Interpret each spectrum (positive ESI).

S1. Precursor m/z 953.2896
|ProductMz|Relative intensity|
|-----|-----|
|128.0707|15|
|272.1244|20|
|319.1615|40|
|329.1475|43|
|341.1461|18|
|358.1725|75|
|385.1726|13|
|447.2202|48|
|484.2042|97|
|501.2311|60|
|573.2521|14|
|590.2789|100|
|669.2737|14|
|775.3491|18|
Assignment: Small ions: 128.0707 C6H10NO2+. Retention 6.1 min.

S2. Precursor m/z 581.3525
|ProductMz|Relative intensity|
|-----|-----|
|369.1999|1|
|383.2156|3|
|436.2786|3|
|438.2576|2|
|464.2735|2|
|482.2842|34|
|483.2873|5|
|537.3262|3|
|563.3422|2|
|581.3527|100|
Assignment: Ion formula probably C27H50N4NaO8+. (p = 0.51). Retention 5.5 min.
Fragment ions: 563.3422 C27H48N4NaO7+ (loss of H2O); 581.3527 C27H50N4NaO8+ precursor

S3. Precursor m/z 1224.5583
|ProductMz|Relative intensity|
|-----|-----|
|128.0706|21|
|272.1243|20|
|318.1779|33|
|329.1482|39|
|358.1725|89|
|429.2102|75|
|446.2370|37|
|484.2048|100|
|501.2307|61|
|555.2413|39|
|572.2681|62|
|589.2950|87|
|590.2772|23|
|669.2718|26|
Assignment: Not annotated. Retention 6.0 min.

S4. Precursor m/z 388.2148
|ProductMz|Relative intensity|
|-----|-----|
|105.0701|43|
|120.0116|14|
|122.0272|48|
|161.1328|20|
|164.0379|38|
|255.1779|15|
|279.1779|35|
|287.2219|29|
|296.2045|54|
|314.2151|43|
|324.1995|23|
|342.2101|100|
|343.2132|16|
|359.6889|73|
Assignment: Ion formula probably C19H34NO5S+. (p = 0.83). Retention 5.8 min.
Fragment ions: 105.0701 C8H9+; 120.0116 C3H6NO2S+; 122.0272 C3H8NO2S+; 161.1328 C12H17+; 164.0379 C5H10NO3S+; 255.1779 C15H27OS+; 279.1779 C17H27OS+; 287.2219 C16H31O4+; 296.2045 C17H30NOS+ (loss of C2H4O4); 314.2151 C17H32NO2S+ (loss of C2H2O3); 324.1995 C18H30NO2S+ (loss of CH2O2 + H2O); 342.2101 C18H32NO3S+ (loss of CH2O2)

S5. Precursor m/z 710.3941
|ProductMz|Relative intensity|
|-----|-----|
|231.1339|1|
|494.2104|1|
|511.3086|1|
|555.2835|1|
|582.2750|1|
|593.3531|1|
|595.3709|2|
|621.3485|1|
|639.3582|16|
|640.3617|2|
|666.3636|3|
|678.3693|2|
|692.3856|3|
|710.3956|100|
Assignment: Neutral losses: H2O to 692.3856, CH4O to 678.3693. Retention 5.5 min.

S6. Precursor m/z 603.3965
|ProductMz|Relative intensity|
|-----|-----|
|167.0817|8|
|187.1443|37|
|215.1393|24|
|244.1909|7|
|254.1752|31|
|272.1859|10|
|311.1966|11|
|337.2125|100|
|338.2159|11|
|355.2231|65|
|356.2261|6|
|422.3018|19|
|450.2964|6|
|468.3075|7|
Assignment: Candidate ion formulas, none certain: C29H55N4O9+, score 0.16. Retention 5.4 min.

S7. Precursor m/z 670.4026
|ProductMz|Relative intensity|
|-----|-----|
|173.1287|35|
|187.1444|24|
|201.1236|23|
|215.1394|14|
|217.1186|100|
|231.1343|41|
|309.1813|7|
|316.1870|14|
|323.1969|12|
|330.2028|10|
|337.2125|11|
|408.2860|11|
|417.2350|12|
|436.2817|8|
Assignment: Ion formula probably C32H56N5O10+. (p = 0.75). Retention 5.4 min.
Fragment ions: 173.1287 C8H17N2O2+; 187.1444 C9H19N2O2+; 215.1394 C10H19N2O3+; 217.1186 C9H17N2O4+; 231.1343 C10H19N2O4+; 309.1813 C16H25N2O4+; 316.1870 C14H26N3O5+; 323.1969 C17H27N2O4+; 330.2028 C15H28N3O5+; 337.2125 C18H29N2O4+; 408.2860 C22H38N3O4+; 417.2350 C18H33N4O7+; 436.2817 C23H38N3O5+

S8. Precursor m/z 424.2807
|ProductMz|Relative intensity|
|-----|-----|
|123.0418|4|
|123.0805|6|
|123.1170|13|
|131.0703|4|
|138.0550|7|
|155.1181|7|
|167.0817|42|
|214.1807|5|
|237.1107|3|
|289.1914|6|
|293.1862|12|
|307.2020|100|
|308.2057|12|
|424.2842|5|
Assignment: Ion formula probably C22H38N3O5+. (p = 0.84). Retention 5.5 min.
Fragment ions: 123.0805 C8H11O+; 123.1170 C9H15+; 138.0550 C7H8NO2+; 155.1181 C8H15N2O+; 167.0817 C8H11N2O2+; 214.1807 C12H24NO2+; 289.1914 C17H25N2O2+; 293.1862 C16H25N2O3+; 307.2020 C17H27N2O3+; 424.2842 C22H38N3O5+ precursor

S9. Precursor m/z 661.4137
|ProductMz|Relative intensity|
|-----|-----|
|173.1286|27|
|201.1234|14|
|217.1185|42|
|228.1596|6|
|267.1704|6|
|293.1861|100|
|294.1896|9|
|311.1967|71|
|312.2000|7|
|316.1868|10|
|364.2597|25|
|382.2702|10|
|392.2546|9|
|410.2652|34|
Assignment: Ion formula probably C30H57N6O10+. This ion alone may not settle the call. (p = 0.69). Retention 5.4 min.
Fragment ions: 173.1286 C8H17N2O2+; 228.1596 C12H22NO3+; 267.1704 C14H23N2O3+; 293.1861 C16H25N2O3+; 316.1868 C14H26N3O5+; 364.2597 C20H34N3O3+; 382.2702 C20H36N3O4+; 392.2546 C21H34N3O4+; 410.2652 C21H36N3O5+

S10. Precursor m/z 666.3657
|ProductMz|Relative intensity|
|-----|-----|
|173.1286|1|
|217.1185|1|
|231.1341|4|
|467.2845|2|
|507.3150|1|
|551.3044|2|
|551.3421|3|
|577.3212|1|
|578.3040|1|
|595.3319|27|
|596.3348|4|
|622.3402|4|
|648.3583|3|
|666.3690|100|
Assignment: Ion formula probably C30H53N5NaO10+. This ion alone may not settle the call. (p = 0.74). Retention 5.4 min.
Fragment ions: 217.1185 C9H17N2O4+; 231.1341 C10H19N2O4+; 551.3044 C25H44N4NaO8+; 622.3402 C28H49N5NaO9+ (loss of C2H4O); 648.3583 C30H51N5NaO9+ (loss of H2O); 666.3690 C30H53N5NaO10+ precursor

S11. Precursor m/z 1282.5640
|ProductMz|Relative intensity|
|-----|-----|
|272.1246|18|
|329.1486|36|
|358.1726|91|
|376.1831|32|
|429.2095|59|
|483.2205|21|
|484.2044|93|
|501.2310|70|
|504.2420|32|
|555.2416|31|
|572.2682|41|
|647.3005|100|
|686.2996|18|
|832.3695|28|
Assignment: Not annotated. Retention 6.0 min.

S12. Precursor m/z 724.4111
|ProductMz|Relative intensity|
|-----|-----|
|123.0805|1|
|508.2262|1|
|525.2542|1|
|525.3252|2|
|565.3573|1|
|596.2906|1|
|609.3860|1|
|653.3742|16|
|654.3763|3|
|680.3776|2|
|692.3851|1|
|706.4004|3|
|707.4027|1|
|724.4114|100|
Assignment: Candidate ion formulas, none certain: C45H53F3N3O2+, score 0.41. Neutral losses: H2O to 706.4004. Retention 5.7 min.

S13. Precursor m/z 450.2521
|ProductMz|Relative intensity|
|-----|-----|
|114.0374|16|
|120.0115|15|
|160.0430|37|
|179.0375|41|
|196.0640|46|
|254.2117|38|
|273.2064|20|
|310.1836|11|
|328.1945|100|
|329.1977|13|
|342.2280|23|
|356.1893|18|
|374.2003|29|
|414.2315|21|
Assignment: Candidate ion formulas, none certain: C21H40NO7S+, score 0.27. Neutral losses: 2 H2O to 414.2315. Retention 5.4 min.

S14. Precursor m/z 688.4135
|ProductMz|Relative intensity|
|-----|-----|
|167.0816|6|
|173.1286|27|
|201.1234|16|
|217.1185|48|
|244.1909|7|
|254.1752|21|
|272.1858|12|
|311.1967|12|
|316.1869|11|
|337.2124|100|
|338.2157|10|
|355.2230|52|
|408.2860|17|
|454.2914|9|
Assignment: Ion formula probably C32H58N5O11+. This ion alone may not settle the call. (p = 0.73). Retention 5.4 min.
Fragment ions: 167.0816 C8H11N2O2+; 173.1286 C8H17N2O2+; 217.1185 C9H17N2O4+; 244.1909 C13H26NO3+; 254.1752 C14H24NO3+; 311.1967 C16H27N2O4+; 316.1869 C14H26N3O5+; 337.2124 C18H29N2O4+; 355.2230 C18H31N2O5+; 408.2860 C22H38N3O4+; 454.2914 C23H40N3O6+

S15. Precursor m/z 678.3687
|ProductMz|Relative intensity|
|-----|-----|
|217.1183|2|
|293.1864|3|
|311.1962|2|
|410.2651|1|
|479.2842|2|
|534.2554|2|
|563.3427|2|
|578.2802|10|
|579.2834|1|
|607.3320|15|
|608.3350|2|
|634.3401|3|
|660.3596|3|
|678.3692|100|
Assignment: C31H53N5NaO10+; most likely C31H53N5O10 as [M+Na]+. No structure assigned. This ion alone may not settle the call. (p = 0.79). Retention 5.4 min.
Fragment ions: 217.1183 C9H17N2O4+; 311.1962 C16H27N2O4+; 578.2802 C25H41N5NaO9+; 634.3401 C29H49N5NaO9+ (loss of C2H4O); 660.3596 C31H51N5NaO9+ (loss of H2O); 678.3692 C31H53N5NaO10+ precursor

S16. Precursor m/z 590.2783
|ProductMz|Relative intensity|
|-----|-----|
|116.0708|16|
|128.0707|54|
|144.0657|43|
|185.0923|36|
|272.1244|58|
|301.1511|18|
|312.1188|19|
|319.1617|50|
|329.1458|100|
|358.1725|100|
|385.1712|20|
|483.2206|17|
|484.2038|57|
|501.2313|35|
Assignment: Small ions: 144.0657 C6H10NO3+, 128.0707 C6H10NO2+, 116.0708 C5H10NO2+. Retention 6.1 min.

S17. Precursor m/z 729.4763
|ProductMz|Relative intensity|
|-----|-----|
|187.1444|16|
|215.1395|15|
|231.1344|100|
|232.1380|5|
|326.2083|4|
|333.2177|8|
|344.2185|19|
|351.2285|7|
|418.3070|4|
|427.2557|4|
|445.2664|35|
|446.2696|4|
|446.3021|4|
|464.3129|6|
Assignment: No annotation. Retention 6.1 min.

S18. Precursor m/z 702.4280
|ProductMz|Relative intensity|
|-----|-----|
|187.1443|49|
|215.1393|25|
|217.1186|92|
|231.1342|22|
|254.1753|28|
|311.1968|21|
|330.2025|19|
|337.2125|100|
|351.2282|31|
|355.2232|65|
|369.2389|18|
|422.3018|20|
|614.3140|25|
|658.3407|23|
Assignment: Ion formula probably C33H60N5O11+. This ion alone may not settle the call. (p = 0.71). Retention 5.7 min.
Fragment ions: 187.1443 C9H19N2O2+; 215.1393 C10H19N2O3+; 217.1186 C9H17N2O4+; 231.1342 C10H19N2O4+; 254.1753 C14H24NO3+; 311.1968 C16H27N2O4+; 330.2025 C15H28N3O5+; 337.2125 C18H29N2O4+; 351.2282 C19H31N2O4+; 355.2232 C18H31N2O5+; 369.2389 C19H33N2O5+; 422.3018 C23H40N3O4+; 614.3140 C28H46N4O11+•

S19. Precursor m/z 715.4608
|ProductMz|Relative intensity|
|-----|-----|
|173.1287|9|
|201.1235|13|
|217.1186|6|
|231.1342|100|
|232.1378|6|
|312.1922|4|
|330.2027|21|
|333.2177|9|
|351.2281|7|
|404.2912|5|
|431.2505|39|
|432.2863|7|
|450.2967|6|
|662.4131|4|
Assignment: C34H63N6O10+; most likely C34H59N5O10 as [M+NH4]+. No structure assigned. (p = 0.90). Retention 5.8 min.
Fragment ions: 173.1287 C8H17N2O2+; 312.1922 C15H26N3O4+; 330.2027 C15H28N3O5+; 333.2177 C19H29N2O3+; 404.2912 C23H38N3O3+; 431.2505 C19H35N4O7+; 432.2863 C24H38N3O4+; 450.2967 C24H40N3O5+; 662.4131 C34H56N5O8+ (loss of 2 H2O + NH3)

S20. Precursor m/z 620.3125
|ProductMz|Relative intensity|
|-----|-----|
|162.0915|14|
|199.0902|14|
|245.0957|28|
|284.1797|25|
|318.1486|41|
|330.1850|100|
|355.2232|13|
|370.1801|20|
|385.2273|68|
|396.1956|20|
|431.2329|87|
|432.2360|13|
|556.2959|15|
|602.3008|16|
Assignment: C30H46N5O7S+; most likely C30H45N5O7S as [M+H]+. No structure assigned. (p = 0.84). Retention 5.4 min.
Fragment ions: 162.0915 C10H12NO+; 199.0902 C9H15N2OS+; 284.1797 C14H26N3OS+; 355.2232 C18H31N2O5+; 370.1801 C17H28N3O4S+; 556.2959 C29H42N5O4S+ (loss of CH2O2 + H2O); 602.3008 C30H44N5O6S+ (loss of H2O)

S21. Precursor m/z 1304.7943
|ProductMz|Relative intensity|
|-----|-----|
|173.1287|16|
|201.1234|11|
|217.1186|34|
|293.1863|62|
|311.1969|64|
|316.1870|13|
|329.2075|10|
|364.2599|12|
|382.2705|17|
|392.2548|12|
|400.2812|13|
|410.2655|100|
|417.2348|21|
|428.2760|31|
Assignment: Ion formula probably C60H110N11O20+. This ion alone may not settle the call. (p = 0.80). Retention 5.4 min.
Fragment ions: 173.1287 C8H17N2O2+; 293.1863 C16H25N2O3+; 364.2599 C20H34N3O3+

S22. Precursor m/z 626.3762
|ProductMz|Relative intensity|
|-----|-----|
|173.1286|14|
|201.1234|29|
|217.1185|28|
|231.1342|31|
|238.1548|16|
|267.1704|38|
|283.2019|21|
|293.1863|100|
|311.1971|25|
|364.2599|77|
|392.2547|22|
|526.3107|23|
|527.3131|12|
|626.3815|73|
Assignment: No confident match or formula. Retention 5.4 min.

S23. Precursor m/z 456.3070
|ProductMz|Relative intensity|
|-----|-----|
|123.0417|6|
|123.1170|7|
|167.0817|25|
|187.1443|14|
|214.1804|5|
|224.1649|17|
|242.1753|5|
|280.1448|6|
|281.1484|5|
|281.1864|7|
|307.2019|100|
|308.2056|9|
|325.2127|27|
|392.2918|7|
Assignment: Ion formula probably C23H42N3O6+. (p = 0.68). Retention 5.8 min.
Fragment ions: 123.1170 C9H15+; 167.0817 C8H11N2O2+; 187.1443 C9H19N2O2+; 214.1804 C12H24NO2+; 224.1649 C13H22NO2+; 242.1753 C13H24NO3+; 281.1484 C14H21N2O4+; 281.1864 C15H25N2O3+; 307.2019 C17H27N2O3+; 325.2127 C17H29N2O4+; 392.2918 C22H38N3O3+ (loss of CH2O2 + H2O)

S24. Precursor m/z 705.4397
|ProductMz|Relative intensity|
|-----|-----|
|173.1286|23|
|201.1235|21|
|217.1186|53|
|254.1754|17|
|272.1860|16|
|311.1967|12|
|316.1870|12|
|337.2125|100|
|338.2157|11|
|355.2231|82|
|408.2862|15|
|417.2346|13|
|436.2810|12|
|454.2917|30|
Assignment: Not annotated. Retention 5.4 min.

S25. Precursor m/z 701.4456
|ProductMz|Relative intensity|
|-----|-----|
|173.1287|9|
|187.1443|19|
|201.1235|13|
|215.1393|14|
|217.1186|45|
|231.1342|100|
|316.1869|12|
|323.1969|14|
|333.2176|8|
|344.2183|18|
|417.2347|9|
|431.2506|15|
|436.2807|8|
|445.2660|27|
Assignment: Candidate ion formulas, none certain: C36H62N4NaO8+, score 0.17. Retention 5.5 min.

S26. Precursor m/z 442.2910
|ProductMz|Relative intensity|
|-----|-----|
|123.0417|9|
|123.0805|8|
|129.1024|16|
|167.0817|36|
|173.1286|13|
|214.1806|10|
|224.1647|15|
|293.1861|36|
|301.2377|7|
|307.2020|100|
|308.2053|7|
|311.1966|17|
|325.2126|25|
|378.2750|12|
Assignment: C22H40N3O6+; most likely C22H39N3O6 as [M+H]+. No structure assigned. Likely class: Peptidomimetics. (p = 0.84). Retention 5.7 min.
Fragment ions: 123.0805 C8H11O+; 129.1024 C6H13N2O+; 167.0817 C8H11N2O2+; 173.1286 C8H17N2O2+; 214.1806 C12H24NO2+; 224.1647 C13H22NO2+; 293.1861 C16H25N2O3+; 301.2377 C17H33O4+; 307.2020 C17H27N2O3+; 311.1966 C16H27N2O4+; 325.2126 C17H29N2O4+; 378.2750 C21H36N3O3+ (loss of CH2O2 + H2O)

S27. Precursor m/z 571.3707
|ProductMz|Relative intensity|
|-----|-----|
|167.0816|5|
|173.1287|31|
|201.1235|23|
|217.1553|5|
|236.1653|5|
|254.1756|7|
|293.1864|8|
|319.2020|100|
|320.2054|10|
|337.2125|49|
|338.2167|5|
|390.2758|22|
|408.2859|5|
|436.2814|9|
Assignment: Candidate ion formulas, none certain: C28H51N4O8+, score 0.22. Retention 5.6 min.

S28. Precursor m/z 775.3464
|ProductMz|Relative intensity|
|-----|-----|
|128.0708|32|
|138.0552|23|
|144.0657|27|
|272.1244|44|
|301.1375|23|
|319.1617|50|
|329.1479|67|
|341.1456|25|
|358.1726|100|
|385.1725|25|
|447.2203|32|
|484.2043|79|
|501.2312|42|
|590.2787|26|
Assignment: Small ions: 144.0657 C6H10NO3+, 138.0552 C7H8NO2+, 128.0708 C6H10NO2+. Retention 6.0 min.

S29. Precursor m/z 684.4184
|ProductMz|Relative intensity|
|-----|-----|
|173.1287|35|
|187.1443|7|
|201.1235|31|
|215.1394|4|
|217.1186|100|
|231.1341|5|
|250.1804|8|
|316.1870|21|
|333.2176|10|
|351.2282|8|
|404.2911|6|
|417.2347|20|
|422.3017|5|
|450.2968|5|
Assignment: C33H58N5O10+; most likely C33H57N5O10 as [M+H]+. No structure assigned. (p = 0.78). Retention 5.7 min.
Fragment ions: 173.1287 C8H17N2O2+; 187.1443 C9H19N2O2+; 215.1394 C10H19N2O3+; 217.1186 C9H17N2O4+; 231.1341 C10H19N2O4+; 250.1804 C15H24NO2+; 316.1870 C14H26N3O5+; 333.2176 C19H29N2O3+; 351.2282 C19H31N2O4+; 404.2911 C23H38N3O3+; 417.2347 C18H33N4O7+; 422.3017 C23H40N3O4+; 450.2968 C24H40N3O5+

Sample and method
Source: Streptomyces sp.
Instrument: Q Exactive
Sample: material: culture extract; time: 14 days; method: C18 reversed phase, positive mode DDA, Q Exactive; medium: ISP-2 agar; extract: methanol
Data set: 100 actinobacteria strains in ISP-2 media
